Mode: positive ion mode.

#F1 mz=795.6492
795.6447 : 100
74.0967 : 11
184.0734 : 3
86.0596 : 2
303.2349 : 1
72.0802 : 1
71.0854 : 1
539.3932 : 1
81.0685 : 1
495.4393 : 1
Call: Low-mass fragments fit 86.0596 C4H8NO+, 74.0967 C4H12N+, 72.0802 C4H10N+, 71.0854 C5H11+. No confident formula. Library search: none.

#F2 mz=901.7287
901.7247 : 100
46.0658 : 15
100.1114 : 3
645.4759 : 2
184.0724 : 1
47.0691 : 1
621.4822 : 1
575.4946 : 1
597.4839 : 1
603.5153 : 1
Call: Low-mass fragments fit 100.1114 C6H14N+, 46.0658 C2H8N+. No confident formula. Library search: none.

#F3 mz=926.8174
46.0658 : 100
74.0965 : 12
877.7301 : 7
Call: Low-mass fragments fit 74.0965 C4H12N+, 46.0658 C2H8N+. No confident formula. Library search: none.

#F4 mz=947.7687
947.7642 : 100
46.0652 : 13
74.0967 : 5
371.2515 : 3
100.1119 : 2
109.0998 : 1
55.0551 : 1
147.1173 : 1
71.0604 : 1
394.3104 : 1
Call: Low-mass fragments fit 147.1173 C11H15+, 100.1119 C6H14N+, 74.0967 C4H12N+, 55.0551 C4H7+, 46.0652 C2H8N+. No confident formula. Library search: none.

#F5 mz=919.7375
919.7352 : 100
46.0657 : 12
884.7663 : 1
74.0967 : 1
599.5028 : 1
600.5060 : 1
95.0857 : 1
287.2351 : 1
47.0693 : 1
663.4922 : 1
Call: Low-mass fragments fit 95.0857 C7H11+, 74.0967 C4H12N+, 46.0657 C2H8N+. No confident formula. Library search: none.

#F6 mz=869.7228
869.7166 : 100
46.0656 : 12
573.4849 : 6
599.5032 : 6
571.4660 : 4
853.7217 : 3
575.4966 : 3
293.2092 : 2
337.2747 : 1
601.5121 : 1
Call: Low-mass fragments fit 46.0656 C2H8N+. No confident formula. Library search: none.

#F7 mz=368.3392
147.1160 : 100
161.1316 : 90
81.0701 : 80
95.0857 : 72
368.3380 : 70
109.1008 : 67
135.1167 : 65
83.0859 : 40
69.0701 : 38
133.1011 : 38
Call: Low-mass fragments fit 135.1167 C10H15+, 95.0857 C7H11+, 83.0859 C6H11+, 81.0701 C6H9+, 69.0701 C5H9+. No confident formula. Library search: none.

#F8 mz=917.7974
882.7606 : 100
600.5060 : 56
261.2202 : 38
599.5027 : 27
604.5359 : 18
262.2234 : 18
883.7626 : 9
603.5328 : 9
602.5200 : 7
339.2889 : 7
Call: Precursor loses H2O + NH3 to 882.7606. Ion formula probably C57H106NO7+. The selected precursor is its M+1 isotope peak. Confidence 0.89.

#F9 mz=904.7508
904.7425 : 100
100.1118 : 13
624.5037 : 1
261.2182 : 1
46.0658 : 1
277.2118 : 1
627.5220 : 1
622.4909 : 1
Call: Low-mass fragments fit 100.1118 C6H14N+, 46.0658 C2H8N+. No confident formula. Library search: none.

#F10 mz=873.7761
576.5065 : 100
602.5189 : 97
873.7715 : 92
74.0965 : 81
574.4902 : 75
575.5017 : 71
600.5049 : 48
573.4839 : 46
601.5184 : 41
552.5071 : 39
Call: Low-mass fragments fit 74.0965 C4H12N+. No confident formula. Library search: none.

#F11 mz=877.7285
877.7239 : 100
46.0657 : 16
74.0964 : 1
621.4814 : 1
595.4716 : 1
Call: Low-mass fragments fit 74.0964 C4H12N+, 46.0657 C2H8N+. No confident formula. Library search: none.

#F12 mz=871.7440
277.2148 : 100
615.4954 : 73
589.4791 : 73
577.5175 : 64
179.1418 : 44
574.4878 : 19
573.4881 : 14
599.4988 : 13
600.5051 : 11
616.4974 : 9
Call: Ion formula probably C53H100NaO7+. This spectrum alone may not be enough to confirm it. Confidence 0.53.

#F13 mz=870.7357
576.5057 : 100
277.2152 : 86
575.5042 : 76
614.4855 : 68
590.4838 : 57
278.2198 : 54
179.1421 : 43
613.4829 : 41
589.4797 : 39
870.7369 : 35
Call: No confident formula. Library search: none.

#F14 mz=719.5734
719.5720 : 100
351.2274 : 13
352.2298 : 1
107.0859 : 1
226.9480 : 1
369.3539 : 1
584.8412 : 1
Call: Main product ions: 369.3539 C27H45+, 351.2274 C22H32NaO2+, 107.0859 C8H11+. Probably CE 22:6, C49H76O2, as [M+Na]+. Confidence 0.78.

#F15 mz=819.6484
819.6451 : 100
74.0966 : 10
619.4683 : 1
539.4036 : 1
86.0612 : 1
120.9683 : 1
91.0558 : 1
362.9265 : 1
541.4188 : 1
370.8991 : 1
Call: Low-mass fragments fit 86.0612 C4H8NO+, 74.0966 C4H12N+. No confident formula. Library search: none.

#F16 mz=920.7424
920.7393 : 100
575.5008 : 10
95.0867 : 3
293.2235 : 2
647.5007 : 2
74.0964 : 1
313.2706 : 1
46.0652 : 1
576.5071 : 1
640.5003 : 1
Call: Low-mass fragments fit 95.0867 C7H11+, 74.0964 C4H12N+, 46.0652 C2H8N+. No confident formula. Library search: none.

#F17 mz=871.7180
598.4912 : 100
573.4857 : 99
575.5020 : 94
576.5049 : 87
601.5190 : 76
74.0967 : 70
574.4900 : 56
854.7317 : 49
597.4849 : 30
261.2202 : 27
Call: Low-mass fragments fit 74.0967 C4H12N+. No confident formula. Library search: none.

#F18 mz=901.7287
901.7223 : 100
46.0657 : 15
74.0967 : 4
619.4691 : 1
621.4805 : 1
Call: Low-mass fragments fit 74.0967 C4H12N+, 46.0657 C2H8N+. No confident formula. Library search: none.

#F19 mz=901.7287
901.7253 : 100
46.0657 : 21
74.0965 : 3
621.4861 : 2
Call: Ion formula C57H98NaO6+; adduct and structure open. Another ion of the same compound would help confirm this.

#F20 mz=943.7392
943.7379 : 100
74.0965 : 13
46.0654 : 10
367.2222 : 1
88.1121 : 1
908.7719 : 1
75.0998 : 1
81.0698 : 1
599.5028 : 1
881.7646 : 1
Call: Low-mass fragments fit 88.1121 C5H14N+, 81.0698 C6H9+, 74.0965 C4H12N+, 46.0654 C2H8N+. No confident formula. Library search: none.

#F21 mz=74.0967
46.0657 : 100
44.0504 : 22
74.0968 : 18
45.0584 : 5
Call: Precursor loses C2H4 to 46.0657. Ion formula C4H12N+; adduct and structure open. May be an in-source fragment. Confidence 0.98.

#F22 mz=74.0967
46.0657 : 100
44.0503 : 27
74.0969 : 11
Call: Precursor loses C2H4 to 46.0657. Ion formula C4H12N+; adduct and structure open. May be an in-source fragment. Confidence 0.98.

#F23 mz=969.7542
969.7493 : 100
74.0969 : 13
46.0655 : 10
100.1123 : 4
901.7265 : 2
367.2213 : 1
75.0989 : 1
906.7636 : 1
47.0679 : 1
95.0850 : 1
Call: Low-mass fragments fit 100.1123 C6H14N+, 74.0969 C4H12N+, 46.0655 C2H8N+. No confident formula. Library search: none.

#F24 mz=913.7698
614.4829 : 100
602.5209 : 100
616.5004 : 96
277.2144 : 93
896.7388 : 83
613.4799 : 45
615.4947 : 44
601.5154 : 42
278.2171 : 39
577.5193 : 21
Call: Precursor loses NH3 to 896.7388. No confident formula. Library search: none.

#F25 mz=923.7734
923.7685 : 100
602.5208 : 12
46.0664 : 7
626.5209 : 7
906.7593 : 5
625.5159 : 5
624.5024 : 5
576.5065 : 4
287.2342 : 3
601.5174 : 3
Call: Low-mass fragments fit 46.0664 C2H8N+. No confident formula. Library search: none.

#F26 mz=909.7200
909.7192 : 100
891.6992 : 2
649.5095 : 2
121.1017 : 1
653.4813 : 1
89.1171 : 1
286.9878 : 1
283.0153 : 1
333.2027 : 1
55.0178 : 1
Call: Low-mass fragments fit 121.1017 C9H13+, 55.0178 C3H3O+. No confident formula. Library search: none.

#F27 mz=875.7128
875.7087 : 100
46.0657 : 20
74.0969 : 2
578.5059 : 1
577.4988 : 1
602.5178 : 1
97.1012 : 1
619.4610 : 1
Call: Low-mass fragments fit 97.1012 C7H13+, 74.0969 C4H12N+, 46.0657 C2H8N+. No confident formula. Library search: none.

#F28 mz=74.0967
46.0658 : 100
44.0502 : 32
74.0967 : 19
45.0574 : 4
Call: Precursor loses C2H4 to 46.0658. Ion formula C4H12N+; adduct and structure open. May be an in-source fragment. Confidence 0.98.

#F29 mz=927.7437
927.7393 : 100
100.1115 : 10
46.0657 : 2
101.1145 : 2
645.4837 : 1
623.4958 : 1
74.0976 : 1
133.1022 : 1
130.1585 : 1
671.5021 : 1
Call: Low-mass fragments fit 130.1585 C8H20N+, 100.1115 C6H14N+, 74.0976 C4H12N+, 46.0657 C2H8N+. No confident formula. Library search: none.

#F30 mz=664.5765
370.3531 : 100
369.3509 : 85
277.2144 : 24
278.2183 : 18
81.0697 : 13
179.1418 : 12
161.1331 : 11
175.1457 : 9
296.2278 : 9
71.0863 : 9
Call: Low-mass fragments fit 161.1331 C12H17+, 81.0697 C6H9+, 71.0863 C5H11+. No confident formula. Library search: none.

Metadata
Source: Homo sapiens
Instrument: 6545 Q-TOF LC/MS
Study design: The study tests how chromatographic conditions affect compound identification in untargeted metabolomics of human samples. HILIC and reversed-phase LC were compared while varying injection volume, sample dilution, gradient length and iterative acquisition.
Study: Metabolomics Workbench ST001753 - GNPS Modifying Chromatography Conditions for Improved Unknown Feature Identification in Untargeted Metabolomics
Tags: GNPS
